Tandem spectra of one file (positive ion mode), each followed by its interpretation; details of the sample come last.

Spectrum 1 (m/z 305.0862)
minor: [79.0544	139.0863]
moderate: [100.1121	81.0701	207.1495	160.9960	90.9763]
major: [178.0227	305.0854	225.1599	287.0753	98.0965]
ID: C12H22BrN2O2+; most likely C12H21BrN2O2 as [M+H]+. No structure assigned. Estimated probability 0.72. Retention time: 4.0 min.
Possible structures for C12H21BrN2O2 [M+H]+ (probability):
1-[2-(bromomethyl)butyl]-4-propylpiperazine-2,5-dione, CCCN1CC(=O)N(CC(CC)CBr)CC1=O 12%
1-(3-bromo-2,2-dimethylpropyl)-4-propylpiperazine-2,5-dione, CCCN1CC(=O)N(CC(C)(C)CBr)CC1=O 7%
1-(5-bromopentyl)-4-propylpiperazine-2,5-dione, CCCN1CC(=O)N(CCCCCBr)CC1=O 5%
other 76%
Assigned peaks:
305.0854 = precursor
287.0753 = C12H20BrN2O+ (loss of H2O)
225.1599 = C12H21N2O2+ (loss of HBr)
207.1495 = C12H19N2O+ (loss of H3BrO)
178.0227 = C6H13BrN+
160.9960 = C6H10Br+
100.1121 = C6H14N+
98.0965 = C6H12N+
81.0701 = C6H9+

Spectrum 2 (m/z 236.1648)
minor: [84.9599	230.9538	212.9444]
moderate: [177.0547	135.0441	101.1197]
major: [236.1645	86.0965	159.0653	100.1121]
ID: Ion formula probably C14H22NO2+. Estimated probability 0.68. Retention time: 0.7 min.
Possible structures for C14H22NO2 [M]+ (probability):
(4-carboxyphenyl)methyl-triethylazanium, CC[N+](CC)(CC)Cc1ccc(C(=O)O)cc1 16%
other 84%
Assigned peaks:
236.1645 = precursor
135.0441 = C8H7O2+
100.1121 = C6H14N+
86.0965 = C5H12N+

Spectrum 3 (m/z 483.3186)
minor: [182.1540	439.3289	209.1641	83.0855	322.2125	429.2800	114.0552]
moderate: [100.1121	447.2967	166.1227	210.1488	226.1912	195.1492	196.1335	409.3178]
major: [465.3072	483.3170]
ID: Ion formula probably C24H43N4O6+. Estimated probability 0.67. Retention time: 3.4 min.
Assigned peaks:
483.3170 = precursor
465.3072 = C24H41N4O5+ (loss of H2O)
447.2967 = C24H39N4O4+ (loss of 2 H2O)
409.3178 = C22H41N4O3+ (loss of C2H2O3)
226.1912 = C12H24N3O+
210.1488 = C12H20NO2+
196.1335 = C11H18NO2+
195.1492 = C11H19N2O+
182.1540 = C11H20NO+
166.1227 = C10H16NO+
100.1121 = C6H14N+

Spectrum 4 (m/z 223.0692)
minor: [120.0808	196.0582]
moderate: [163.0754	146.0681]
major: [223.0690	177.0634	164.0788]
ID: Neutral losses: CH2O2 to 177.0634. Ranked ion formulas (unconfirmed): C8H12N2NaO4+ 0.11. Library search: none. Retention time: 2.4 min.

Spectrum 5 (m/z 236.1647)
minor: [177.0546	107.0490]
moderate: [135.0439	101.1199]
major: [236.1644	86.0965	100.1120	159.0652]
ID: Ion formula probably C14H22NO2+. Estimated probability 0.68. Retention time: 2.2 min.
Possible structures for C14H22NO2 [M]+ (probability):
(4-carboxyphenyl)methyl-triethylazanium, CC[N+](CC)(CC)Cc1ccc(C(=O)O)cc1 26%
other 74%
Assigned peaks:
236.1644 = precursor
135.0439 = C8H7O2+
107.0490 = C7H7O+
100.1120 = C6H14N+
86.0965 = C5H12N+

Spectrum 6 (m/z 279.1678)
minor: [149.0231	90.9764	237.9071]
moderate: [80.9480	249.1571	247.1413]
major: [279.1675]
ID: Neutral losses: CH2O to 249.1571, CH4O to 247.1413. No confident formula. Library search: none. Retention time: 3.1 min.

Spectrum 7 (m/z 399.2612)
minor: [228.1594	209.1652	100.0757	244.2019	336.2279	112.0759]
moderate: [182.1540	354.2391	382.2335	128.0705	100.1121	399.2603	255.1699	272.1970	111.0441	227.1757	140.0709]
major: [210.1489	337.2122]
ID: C19H35N4O5+; most likely C19H34N4O5 as [M+H]+. No structure assigned. Class: Carboxylic acids and derivatives. Estimated probability 0.89. Retention time: 4.0 min.
Assigned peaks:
399.2603 = precursor
382.2335 = C19H32N3O5+ (loss of NH3)
354.2391 = C18H32N3O4+ (loss of CH3NO)
337.2122 = C18H29N2O4+ (loss of CH6N2O)
272.1970 = C13H26N3O3+
255.1699 = C13H23N2O3+
228.1594 = C12H22NO3+
227.1757 = C12H23N2O2+
210.1489 = C12H20NO2+
209.1652 = C12H21N2O+
182.1540 = C11H20NO+
140.0709 = C7H10NO2+
128.0705 = C6H10NO2+
111.0441 = C6H7O2+
100.1121 = C6H14N+

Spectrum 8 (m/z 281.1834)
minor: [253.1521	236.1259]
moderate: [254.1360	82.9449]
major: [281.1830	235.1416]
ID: Ion formula probably C13H26N2NaO3+. Estimated probability 0.73. Retention time: 3.1 min.
Assigned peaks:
281.1830 = precursor
253.1521 = C11H22N2NaO3+ (loss of C2H4)
236.1259 = C11H19NNaO3+ (loss of C2H7N)
235.1416 = C11H20N2NaO2+ (loss of C2H6O)

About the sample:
Instrument: Q Exactive
Sample: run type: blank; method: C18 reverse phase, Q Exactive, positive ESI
Data set: Lab ETNP 2017 and 2018
